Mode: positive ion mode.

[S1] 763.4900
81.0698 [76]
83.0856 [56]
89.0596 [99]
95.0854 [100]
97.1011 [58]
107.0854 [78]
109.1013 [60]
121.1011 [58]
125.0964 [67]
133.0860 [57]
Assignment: Low-mass fragments fit 109.1013 C8H13+, 107.0854 C8H11+, 97.1011 C7H13+, 95.0854 C7H11+, 89.0596 C4H9O2+, 83.0856 C6H11+, 81.0698 C6H9+. Possible markers: 89.0596 (polyethylene glycol unit). Retention time: 337 s.

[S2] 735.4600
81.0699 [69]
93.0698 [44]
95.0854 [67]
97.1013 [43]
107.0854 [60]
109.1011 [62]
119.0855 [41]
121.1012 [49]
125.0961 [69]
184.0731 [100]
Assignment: Low-mass fragments fit 119.0855 C9H11+, 109.1011 C8H13+, 107.0854 C8H11+, 97.1013 C7H13+, 95.0854 C7H11+, 93.0698 C7H9+, 81.0699 C6H9+. Retention time: 332 s.

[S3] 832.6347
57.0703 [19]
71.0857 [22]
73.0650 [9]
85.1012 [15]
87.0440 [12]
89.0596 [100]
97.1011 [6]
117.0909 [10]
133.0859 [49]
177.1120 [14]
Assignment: Tentatively CCCCCCCCCCCCCCCCOCCOCCOCCOCCOCCOCCOCCOCCOCCOCCOCCOCCOCCO or a related isomer (C42H86O14, [M+NH4]+). Class: Organooxygen compounds. Confidence 0.56. Retention time: 347 s.
Assigned peaks: 177.1120 C8H17O4+; 133.0859 C6H13O3+; 117.0909 C6H13O2+; 97.1011 C7H13+; 89.0596 C4H9O2+; 87.0440 C4H7O2+; 85.1012 C6H13+; 73.0650 C4H9O+; 71.0857 C5H11+; 57.0703 C4H9+
Possible structures for C42H86O14 [M+NH4]+ (probability): CCCCCCCCCCCCCCCCOCCOCCOCCOCCOCCOCCOCCOCCOCCOCCOCCOCCOCCO: 0.56; none of these: 0.44

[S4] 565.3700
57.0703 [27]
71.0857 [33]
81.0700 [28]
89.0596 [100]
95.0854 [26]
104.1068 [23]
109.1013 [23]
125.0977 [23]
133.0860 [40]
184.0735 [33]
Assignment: Low-mass fragments fit 109.1013 C8H13+, 104.1068 C5H14NO+, 95.0854 C7H11+, 89.0596 C4H9O2+, 81.0700 C6H9+, 71.0857 C5H11+, 57.0703 C4H9+. Possible markers: 104.1068 (choline), 89.0596 (polyethylene glycol unit). Retention time: 331 s.

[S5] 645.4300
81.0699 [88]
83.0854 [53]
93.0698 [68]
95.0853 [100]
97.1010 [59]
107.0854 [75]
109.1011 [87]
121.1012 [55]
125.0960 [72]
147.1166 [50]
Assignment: Low-mass fragments fit 147.1166 C11H15+, 109.1011 C8H13+, 107.0854 C8H11+, 97.1010 C7H13+, 95.0853 C7H11+, 93.0698 C7H9+, 83.0854 C6H11+, 81.0699 C6H9+. Retention time: 331 s.

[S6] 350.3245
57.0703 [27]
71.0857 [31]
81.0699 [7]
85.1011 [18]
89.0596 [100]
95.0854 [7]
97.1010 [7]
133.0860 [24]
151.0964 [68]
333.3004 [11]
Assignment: Tentatively 2-[2-(2-tridecoxyethoxy)ethoxy]ethanol, CCCCCCCCCCCCCOCCOCCOCCO or a related isomer (C19H40O4, [M+NH4]+). Class: Organooxygen compounds. Confidence 0.56. Retention time: 333 s.
Assigned peaks: 333.3004 C19H41O4+ (loss of NH3); 151.0964 C6H15O4+; 97.1010 C7H13+; 95.0854 C7H11+; 85.1011 C6H13+; 81.0699 C6H9+; 71.0857 C5H11+; 57.0703 C4H9+
Possible structures for C19H40O4 [M+NH4]+ (probability): 2-[2-(2-tridecoxyethoxy)ethoxy]ethanol, CCCCCCCCCCCCCOCCOCCOCCO: 0.56; 2-[2-[2-(11-methyldodecoxy)ethoxy]ethoxy]ethanol, CC(C)CCCCCCCCCCOCCOCCOCCO: 0.07; none of these: 0.37

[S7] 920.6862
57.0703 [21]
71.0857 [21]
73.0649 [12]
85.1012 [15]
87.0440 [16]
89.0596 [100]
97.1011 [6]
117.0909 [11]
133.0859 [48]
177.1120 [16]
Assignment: Likely CCCCCCCCCCCCCCCCOCCOCCOCCOCCOCCOCCOCCOCCOCCOCCOCCOCCOCCOCCOCCO or a close isomer (C46H94O16, [M+NH4]+). Confidence 0.73. Retention time: 346 s.
Assigned peaks: 177.1120 C8H17O4+; 133.0859 C6H13O3+; 117.0909 C6H13O2+; 97.1011 C7H13+; 89.0596 C4H9O2+; 87.0440 C4H7O2+; 85.1012 C6H13+; 73.0649 C4H9O+; 71.0857 C5H11+; 57.0703 C4H9+
Possible structures for C46H94O16 [M+NH4]+ (probability): CCCCCCCCCCCCCCCCOCCOCCOCCOCCOCCOCCOCCOCCOCCOCCOCCOCCOCCOCCOCCO: 0.73; none of these: 0.27

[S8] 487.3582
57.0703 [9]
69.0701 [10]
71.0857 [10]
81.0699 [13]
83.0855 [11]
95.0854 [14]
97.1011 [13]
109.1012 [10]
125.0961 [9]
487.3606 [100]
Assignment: Low-mass fragments fit 109.1012 C8H13+, 97.1011 C7H13+, 95.0854 C7H11+, 83.0855 C6H11+, 81.0699 C6H9+, 71.0857 C5H11+, 69.0701 C5H9+, 57.0703 C4H9+. Tentative formulas, best first: C27H51O7+ 0.18. Retention time: 333 s.

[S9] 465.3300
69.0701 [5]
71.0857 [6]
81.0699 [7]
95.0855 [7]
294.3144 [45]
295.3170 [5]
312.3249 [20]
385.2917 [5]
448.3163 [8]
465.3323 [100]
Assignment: Ion formula probably C29H46NaO3+. This ion alone may not settle the call. Retention time: 335 s.

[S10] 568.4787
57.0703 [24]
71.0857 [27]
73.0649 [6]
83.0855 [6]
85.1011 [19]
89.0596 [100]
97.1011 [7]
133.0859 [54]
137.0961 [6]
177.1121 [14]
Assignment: Tentatively CCCCCCCCCCCCCCCCOCCOCCOCCOCCOCCOCCOCCO or a related isomer (C30H62O8, [M+NH4]+). Class: Organooxygen compounds. Confidence 0.64. Retention time: 349 s.
Assigned peaks: 137.0961 C9H13O+; 97.1011 C7H13+; 85.1011 C6H13+; 83.0855 C6H11+; 73.0649 C4H9O+; 71.0857 C5H11+; 57.0703 C4H9+
Possible structures for C30H62O8 [M+NH4]+ (probability): CCCCCCCCCCCCCCCCOCCOCCOCCOCCOCCOCCOCCO: 0.64; none of these: 0.36

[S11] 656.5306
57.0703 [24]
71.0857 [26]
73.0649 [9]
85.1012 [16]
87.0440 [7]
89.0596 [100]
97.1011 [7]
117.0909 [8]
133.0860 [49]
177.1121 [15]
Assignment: Likely CCCCCCCCCCCCCCCCOCCOCCOCCOCCOCCOCCOCCOCCOCCO or a close isomer (C34H70O10, [M+NH4]+). Class: Organooxygen compounds. Confidence 0.70. Retention time: 348 s.
Assigned peaks: 117.0909 C6H13O2+; 97.1011 C7H13+; 87.0440 C4H7O2+; 85.1012 C6H13+; 73.0649 C4H9O+; 71.0857 C5H11+; 57.0703 C4H9+
Possible structures for C34H70O10 [M+NH4]+ (probability): CCCCCCCCCCCCCCCCOCCOCCOCCOCCOCCOCCOCCOCCOCCO: 0.70; none of these: 0.30

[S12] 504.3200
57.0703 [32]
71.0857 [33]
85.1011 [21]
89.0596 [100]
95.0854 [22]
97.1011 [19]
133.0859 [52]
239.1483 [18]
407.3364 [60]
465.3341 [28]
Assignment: Ion formula probably C22H50NO9S+. This ion alone may not settle the call. Confidence 0.52. Retention time: 334 s.
Assigned peaks: 407.3364 C22H47O6+ (loss of H3NO3S); 133.0859 C6H13O3+; 97.1011 C7H13+; 95.0854 C7H11+; 89.0596 C4H9O2+; 85.1011 C6H13+; 71.0857 C5H11+; 57.0703 C4H9+

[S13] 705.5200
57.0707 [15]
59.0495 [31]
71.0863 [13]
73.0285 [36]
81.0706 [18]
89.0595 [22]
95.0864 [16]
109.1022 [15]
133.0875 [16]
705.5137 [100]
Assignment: Low-mass fragments fit 109.1022 C8H13+, 95.0864 C7H11+, 89.0595 C4H9O2+, 81.0706 C6H9+, 73.0285 C3H5O2+, 71.0863 C5H11+, 59.0495 C3H7O+, 57.0707 C4H9+. Possible markers: 89.0595 (polyethylene glycol unit). Retention time: 349 s.

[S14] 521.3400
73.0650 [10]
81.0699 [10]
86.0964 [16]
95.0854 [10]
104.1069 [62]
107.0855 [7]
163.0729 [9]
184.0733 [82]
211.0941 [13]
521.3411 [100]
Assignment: Low-mass fragments fit 107.0855 C8H11+, 104.1069 C5H14NO+, 95.0854 C7H11+, 86.0964 C5H12N+, 81.0699 C6H9+. Possible markers: 104.1069 (choline). Retention time: 335 s.

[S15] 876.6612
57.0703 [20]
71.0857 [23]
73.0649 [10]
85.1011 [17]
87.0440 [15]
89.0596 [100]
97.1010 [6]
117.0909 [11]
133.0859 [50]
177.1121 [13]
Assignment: Tentatively CCCCCCCCCCCCCCCCOCCOCCOCCOCCOCCOCCOCCOCCOCCOCCOCCOCCOCCOCCO or a related isomer (C44H90O15, [M+NH4]+). Class: Organooxygen compounds. Confidence 0.60. Retention time: 347 s.
Assigned peaks: 177.1121 C8H17O4+; 133.0859 C6H13O3+; 117.0909 C6H13O2+; 97.1010 C7H13+; 89.0596 C4H9O2+; 87.0440 C4H7O2+; 85.1011 C6H13+; 73.0649 C4H9O+; 71.0857 C5H11+; 57.0703 C4H9+
Possible structures for C44H90O15 [M+NH4]+ (probability): CCCCCCCCCCCCCCCCOCCOCCOCCOCCOCCOCCOCCOCCOCCOCCOCCOCCOCCOCCO: 0.60; none of these: 0.40

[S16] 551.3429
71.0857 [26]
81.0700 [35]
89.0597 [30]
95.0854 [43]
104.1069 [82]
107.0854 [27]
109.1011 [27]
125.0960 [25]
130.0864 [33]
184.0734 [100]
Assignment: Low-mass fragments fit 109.1011 C8H13+, 107.0854 C8H11+, 104.1069 C5H14NO+, 95.0854 C7H11+, 89.0597 C4H9O2+, 81.0700 C6H9+, 71.0857 C5H11+. Possible markers: 104.1069 (choline), 89.0597 (polyethylene glycol unit). Retention time: 331 s.

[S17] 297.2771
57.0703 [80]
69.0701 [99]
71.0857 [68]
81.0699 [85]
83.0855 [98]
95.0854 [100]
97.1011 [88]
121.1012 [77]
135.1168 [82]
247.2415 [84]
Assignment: Tentatively the lipid FA 18:1 methyl ester (C19H36O2, [M+H]+). Confidence 0.64. Retention time: 337 s.
Assigned peaks: 247.2415 C18H31+ (loss of CH6O2); 135.1168 C10H15+; 97.1011 C7H13+; 95.0854 C7H11+; 83.0855 C6H11+; 81.0699 C6H9+; 71.0857 C5H11+; 69.0701 C5H9+; 57.0703 C4H9+

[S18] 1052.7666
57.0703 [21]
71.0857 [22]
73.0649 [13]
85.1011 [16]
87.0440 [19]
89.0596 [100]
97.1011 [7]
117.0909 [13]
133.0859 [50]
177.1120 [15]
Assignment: Tentatively CCCCCCCCCCCCCCCCOCCOCCOCCOCCOCCOCCOCCOCCOCCOCCOCCOCCOCCOCCOCCOCCOCCOCCO or a related isomer (C52H106O19, [M+NH4]+). Class: Organooxygen compounds. Confidence 0.66. Retention time: 345 s.
Assigned peaks: 177.1120 C8H17O4+; 133.0859 C6H13O3+; 117.0909 C6H13O2+; 97.1011 C7H13+; 89.0596 C4H9O2+; 87.0440 C4H7O2+; 85.1011 C6H13+; 73.0649 C4H9O+; 71.0857 C5H11+; 57.0703 C4H9+
Possible structures for C52H106O19 [M+NH4]+ (probability): CCCCCCCCCCCCCCCCOCCOCCOCCOCCOCCOCCOCCOCCOCCOCCOCCOCCOCCOCCOCCOCCOCCOCCO: 0.66; none of these: 0.34

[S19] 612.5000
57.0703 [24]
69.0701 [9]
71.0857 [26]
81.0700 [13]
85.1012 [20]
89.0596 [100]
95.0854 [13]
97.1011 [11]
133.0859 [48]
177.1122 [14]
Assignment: Ion C32H70NO9+, likely [M+NH4]+ of C32H66O9; structure open. Confidence 0.83. Retention time: 349 s.
Assigned peaks: 97.1011 C7H13+; 95.0854 C7H11+; 85.1012 C6H13+; 81.0700 C6H9+; 71.0857 C5H11+; 69.0701 C5H9+; 57.0703 C4H9+
Possible structures for C32H66O9 [M+NH4]+ (probability): CCCCCCCCCCCCCCCCOCCOCCOCCOCCOCCOCCOCCOCCO: 0.48; CCCCCCCCCCCCCCCCC(O)COCCOCCOCCOCCOCCOCCOCCO: 0.04; none of these: 0.48

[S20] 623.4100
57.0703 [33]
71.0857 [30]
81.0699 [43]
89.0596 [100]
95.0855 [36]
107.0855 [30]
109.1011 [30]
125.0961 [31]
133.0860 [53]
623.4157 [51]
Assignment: Low-mass fragments fit 109.1011 C8H13+, 107.0855 C8H11+, 95.0855 C7H11+, 89.0596 C4H9O2+, 81.0699 C6H9+, 71.0857 C5H11+, 57.0703 C4H9+. Possible markers: 89.0596 (polyethylene glycol unit). Retention time: 337 s.

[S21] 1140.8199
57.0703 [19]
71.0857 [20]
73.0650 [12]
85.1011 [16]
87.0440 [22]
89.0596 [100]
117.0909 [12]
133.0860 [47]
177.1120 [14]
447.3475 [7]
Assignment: Tentatively Polyethylene glycol cetyl ether, CCCCCCCCCCCCCCCCOCCOCCOCCOCCOCCOCCOCCOCCOCCOCCOCCOCCOCCOCCOCCOCCOCCOCCOCCOCCO or a related isomer (C56H114O21, [M+NH4]+). Confidence 0.50. Retention time: 345 s.
Assigned peaks: 447.3475 C28H47O4+; 177.1120 C8H17O4+; 133.0860 C6H13O3+; 117.0909 C6H13O2+; 89.0596 C4H9O2+; 87.0440 C4H7O2+; 85.1011 C6H13+; 73.0650 C4H9O+; 71.0857 C5H11+; 57.0703 C4H9+
Possible structures for C56H114O21 [M+NH4]+ (probability): Polyethylene glycol cetyl ether, CCCCCCCCCCCCCCCCOCCOCCOCCOCCOCCOCCOCCOCCOCCOCCOCCOCCOCCOCCOCCOCCOCCOCCOCCOCCO: 0.37; none of these: 0.63

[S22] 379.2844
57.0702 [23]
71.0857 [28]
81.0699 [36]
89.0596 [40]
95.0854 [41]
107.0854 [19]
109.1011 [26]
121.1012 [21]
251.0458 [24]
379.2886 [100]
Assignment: Low-mass fragments fit 109.1011 C8H13+, 107.0854 C8H11+, 95.0854 C7H11+, 89.0596 C4H9O2+, 81.0699 C6H9+, 71.0857 C5H11+, 57.0702 C4H9+. Possible markers: 89.0596 (polyethylene glycol unit). Retention time: 330 s.

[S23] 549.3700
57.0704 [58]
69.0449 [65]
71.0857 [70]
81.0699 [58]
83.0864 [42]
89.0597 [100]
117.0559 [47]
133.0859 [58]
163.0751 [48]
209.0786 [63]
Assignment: Low-mass fragments fit 89.0597 C4H9O2+, 83.0864 C6H11+, 81.0699 C6H9+, 71.0857 C5H11+, 69.0449 C3H5N2+, 57.0704 C4H9+. Possible markers: 89.0597 (polyethylene glycol unit). Retention time: 348 s.

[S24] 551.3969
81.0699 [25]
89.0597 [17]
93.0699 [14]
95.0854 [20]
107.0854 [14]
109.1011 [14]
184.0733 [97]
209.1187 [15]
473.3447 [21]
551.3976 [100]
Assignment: Low-mass fragments fit 109.1011 C8H13+, 107.0854 C8H11+, 95.0854 C7H11+, 93.0699 C7H9+, 89.0597 C4H9O2+, 81.0699 C6H9+. Possible markers: 89.0597 (polyethylene glycol unit). Retention time: 337 s.

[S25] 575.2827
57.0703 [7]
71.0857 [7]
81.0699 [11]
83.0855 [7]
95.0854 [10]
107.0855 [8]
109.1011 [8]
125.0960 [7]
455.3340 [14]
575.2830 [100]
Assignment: Low-mass fragments fit 109.1011 C8H13+, 107.0855 C8H11+, 95.0854 C7H11+, 83.0855 C6H11+, 81.0699 C6H9+, 71.0857 C5H11+, 57.0703 C4H9+. Retention time: 335 s.

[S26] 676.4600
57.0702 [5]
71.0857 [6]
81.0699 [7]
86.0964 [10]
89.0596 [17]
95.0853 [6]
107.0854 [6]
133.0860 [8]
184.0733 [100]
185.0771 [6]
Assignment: Low-mass fragments fit 107.0854 C8H11+, 95.0853 C7H11+, 89.0596 C4H9O2+, 86.0964 C5H12N+, 81.0699 C6H9+, 71.0857 C5H11+, 57.0702 C4H9+. Possible markers: 89.0596 (polyethylene glycol unit). Retention time: 330 s.

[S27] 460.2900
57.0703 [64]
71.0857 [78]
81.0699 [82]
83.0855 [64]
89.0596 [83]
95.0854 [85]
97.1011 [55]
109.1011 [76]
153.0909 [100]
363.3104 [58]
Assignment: Ion formula probably C20H46NO8S+. Class: Organic sulfuric acids and derivatives. This scan alone may not settle the call. Confidence 0.88. Retention time: 333 s.
Assigned peaks: 363.3104 C20H43O5+ (loss of H3NO3S); 153.0909 C9H13O2+; 109.1011 C8H13+; 97.1011 C7H13+; 95.0854 C7H11+; 89.0596 C4H9O2+; 83.0855 C6H11+; 81.0699 C6H9+; 71.0857 C5H11+; 57.0703 C4H9+

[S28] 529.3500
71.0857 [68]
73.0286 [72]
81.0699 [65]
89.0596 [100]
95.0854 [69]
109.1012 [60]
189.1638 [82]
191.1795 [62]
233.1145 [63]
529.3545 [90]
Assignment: Ion C30H50NaO6+, likely [M+Na]+ of C30H50O6; structure open. This scan alone may not settle the call. Confidence 0.72. Retention time: 330 s.
Assigned peaks: 529.3545 precursor; 233.1145 C12H18NaO3+; 191.1795 C14H23+; 189.1638 C14H21+; 109.1012 C8H13+; 95.0854 C7H11+; 81.0699 C6H9+; 73.0286 C3H5O2+; 71.0857 C5H11+

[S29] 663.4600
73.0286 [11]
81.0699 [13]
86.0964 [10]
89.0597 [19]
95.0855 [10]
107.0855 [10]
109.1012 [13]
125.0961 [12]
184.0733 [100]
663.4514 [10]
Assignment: Low-mass fragments fit 109.1012 C8H13+, 107.0855 C8H11+, 95.0855 C7H11+, 89.0597 C4H9O2+, 86.0964 C5H12N+, 81.0699 C6H9+, 73.0286 C3H5O2+. Possible markers: 89.0597 (polyethylene glycol unit). Retention time: 332 s.

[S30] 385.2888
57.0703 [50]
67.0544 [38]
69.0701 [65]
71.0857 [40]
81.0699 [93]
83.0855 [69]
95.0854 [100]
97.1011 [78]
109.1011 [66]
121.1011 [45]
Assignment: Low-mass fragments fit 109.1011 C8H13+, 97.1011 C7H13+, 95.0854 C7H11+, 83.0855 C6H11+, 81.0699 C6H9+, 71.0857 C5H11+, 69.0701 C5H9+, 67.0544 C5H7+, 57.0703 C4H9+. Retention time: 332 s.

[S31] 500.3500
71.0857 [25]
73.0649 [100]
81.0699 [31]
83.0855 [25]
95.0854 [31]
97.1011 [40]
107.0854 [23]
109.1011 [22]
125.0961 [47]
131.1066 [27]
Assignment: Low-mass fragments fit 109.1011 C8H13+, 107.0854 C8H11+, 97.1011 C7H13+, 95.0854 C7H11+, 83.0855 C6H11+, 81.0699 C6H9+, 71.0857 C5H11+. Tentative formulas, best first: C34H46NO2+ 0.18. Retention time: 331 s.

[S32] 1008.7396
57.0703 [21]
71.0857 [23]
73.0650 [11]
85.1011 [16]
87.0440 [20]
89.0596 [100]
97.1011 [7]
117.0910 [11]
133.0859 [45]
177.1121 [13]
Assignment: Tentatively CCCCCCCCCCCCCCCCOCCOCCOCCOCCOCCOCCOCCOCCOCCOCCOCCOCCOCCOCCOCCOCCOCCO or a related isomer (C50H102O18, [M+NH4]+). Confidence 0.54. Retention time: 346 s.
Assigned peaks: 177.1121 C8H17O4+; 133.0859 C6H13O3+; 117.0910 C6H13O2+; 97.1011 C7H13+; 89.0596 C4H9O2+; 87.0440 C4H7O2+; 85.1011 C6H13+; 73.0650 C4H9O+; 71.0857 C5H11+; 57.0703 C4H9+
Possible structures for C50H102O18 [M+NH4]+ (probability): CCCCCCCCCCCCCCCCOCCOCCOCCOCCOCCOCCOCCOCCOCCOCCOCCOCCOCCOCCOCCOCCOCCO: 0.54; none of these: 0.46

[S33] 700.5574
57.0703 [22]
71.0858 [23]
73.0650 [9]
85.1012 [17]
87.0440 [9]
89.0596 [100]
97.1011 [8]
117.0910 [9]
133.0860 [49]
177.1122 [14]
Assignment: Ion formula probably C36H78NO11+. Confidence 0.77. Retention time: 349 s.
Assigned peaks: 177.1122 C8H17O4+; 133.0860 C6H13O3+; 117.0910 C6H13O2+; 97.1011 C7H13+; 89.0596 C4H9O2+; 87.0440 C4H7O2+; 85.1012 C6H13+; 73.0650 C4H9O+; 71.0858 C5H11+; 57.0703 C4H9+
Possible structures for C36H74O11 [M+NH4]+ (probability): CCCCCCCCCCCCCCCCOCCOCCOCCOCCOCCOCCOCCOCCOCCOCCO: 0.04; CCCCCCCCCCCCOCC(C)OCC(C)OCC(C)OCC(C)OCCOCCOCCOCCOCCOCCO: 0.04; CCCCCCCCCCCCCCOCC(C)OCC(C)OCCOCCOCCOCCOCCOCCOCCOCCO (in silico): 0.03; none of these: 0.89

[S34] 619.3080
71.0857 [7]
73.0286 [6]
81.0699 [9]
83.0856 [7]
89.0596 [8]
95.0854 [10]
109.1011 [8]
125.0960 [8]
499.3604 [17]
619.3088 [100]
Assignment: Low-mass fragments fit 109.1011 C8H13+, 95.0854 C7H11+, 89.0596 C4H9O2+, 83.0856 C6H11+, 81.0699 C6H9+, 73.0286 C3H5O2+, 71.0857 C5H11+. Possible markers: 89.0596 (polyethylene glycol unit). Retention time: 336 s.

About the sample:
Source: Homo sapiens
MS platform: Q Exactive
Preparation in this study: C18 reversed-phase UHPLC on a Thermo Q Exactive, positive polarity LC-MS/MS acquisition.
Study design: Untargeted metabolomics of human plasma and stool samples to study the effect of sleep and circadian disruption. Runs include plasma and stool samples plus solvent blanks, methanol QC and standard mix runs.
Material: feces
Method: C18 RP-UHPLC, positive mode, Q Exactive
Study: ONR HumanStudy
